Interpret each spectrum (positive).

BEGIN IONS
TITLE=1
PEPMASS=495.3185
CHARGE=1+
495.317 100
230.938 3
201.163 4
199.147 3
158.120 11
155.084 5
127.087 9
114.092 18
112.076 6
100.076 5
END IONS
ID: Unknown. RT = 26 s

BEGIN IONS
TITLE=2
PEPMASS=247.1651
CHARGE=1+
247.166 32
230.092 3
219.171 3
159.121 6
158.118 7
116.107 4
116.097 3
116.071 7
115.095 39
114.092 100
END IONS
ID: Likely formula C11H22N2O4 ([M+H]+, ion C11H23N2O4+). Confidence 0.86. RT = 27 s

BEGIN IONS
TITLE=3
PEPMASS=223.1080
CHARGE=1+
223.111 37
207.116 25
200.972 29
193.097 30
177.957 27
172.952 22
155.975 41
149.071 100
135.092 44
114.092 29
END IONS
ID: Main product ions: 193.097 C10H13N2O2+, 149.071 C8H9N2O+, 135.092 C8H11N2+. Likely formula C11H14N2O3 ([M+H]+, ion C11H15N2O3+). Confidence 0.81. RT = 31 s

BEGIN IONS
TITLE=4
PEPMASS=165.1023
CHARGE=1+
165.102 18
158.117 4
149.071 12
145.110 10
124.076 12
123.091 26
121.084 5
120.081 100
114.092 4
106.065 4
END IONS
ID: Likely formula C9H12N2O ([M+H]+, ion C9H13N2O+). Confidence 0.87. RT = 35 s

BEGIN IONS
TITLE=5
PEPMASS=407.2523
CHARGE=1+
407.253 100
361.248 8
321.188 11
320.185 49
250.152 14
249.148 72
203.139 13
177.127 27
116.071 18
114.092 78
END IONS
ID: Candidate ion formulas, none certain: C22H35N2O5+ (88% of fragment height). Top candidate: [M+H]+ of C22H34N2O5. Neutral losses: CH2O2 to 361.248. Fragments with one fitting formula: 116.071 C5H10NO2+. RT = 212 s

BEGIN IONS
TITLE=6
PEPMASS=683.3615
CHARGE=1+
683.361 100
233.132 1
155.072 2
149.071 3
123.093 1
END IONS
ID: Ion formula C30H60KO14+; adduct and structure open. This ion alone may not settle the call. RT = 220 s

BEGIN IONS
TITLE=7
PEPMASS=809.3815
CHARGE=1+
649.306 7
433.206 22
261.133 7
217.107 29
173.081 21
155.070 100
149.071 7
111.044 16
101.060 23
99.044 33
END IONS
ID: Best ion formula, uncertain: C37H61O19+. This ion alone may not settle the call. Confidence 0.61. RT = 303 s

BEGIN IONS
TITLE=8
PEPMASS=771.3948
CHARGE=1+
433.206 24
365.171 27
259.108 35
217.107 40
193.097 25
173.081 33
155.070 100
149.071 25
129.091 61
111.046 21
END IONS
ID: Fragments with one fitting formula: 111.046 C6H7O2+. RT = 326 s

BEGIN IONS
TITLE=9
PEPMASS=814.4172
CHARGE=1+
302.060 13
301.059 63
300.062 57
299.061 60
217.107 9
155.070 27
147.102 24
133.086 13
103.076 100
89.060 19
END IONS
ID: Fragments with one fitting formula: 89.060 C4H9O2+. Possible markers: 89.060 (polyethylene glycol unit). RT = 459 s

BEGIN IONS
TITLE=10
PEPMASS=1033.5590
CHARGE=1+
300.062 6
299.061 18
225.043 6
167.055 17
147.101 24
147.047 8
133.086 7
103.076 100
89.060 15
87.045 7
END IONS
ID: Fragments with one fitting formula: 89.060 C4H9O2+, 87.045 C4H7O2+. RT = 541 s

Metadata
Source: Homo sapiens
Acquired on: Q Exactive
Preparation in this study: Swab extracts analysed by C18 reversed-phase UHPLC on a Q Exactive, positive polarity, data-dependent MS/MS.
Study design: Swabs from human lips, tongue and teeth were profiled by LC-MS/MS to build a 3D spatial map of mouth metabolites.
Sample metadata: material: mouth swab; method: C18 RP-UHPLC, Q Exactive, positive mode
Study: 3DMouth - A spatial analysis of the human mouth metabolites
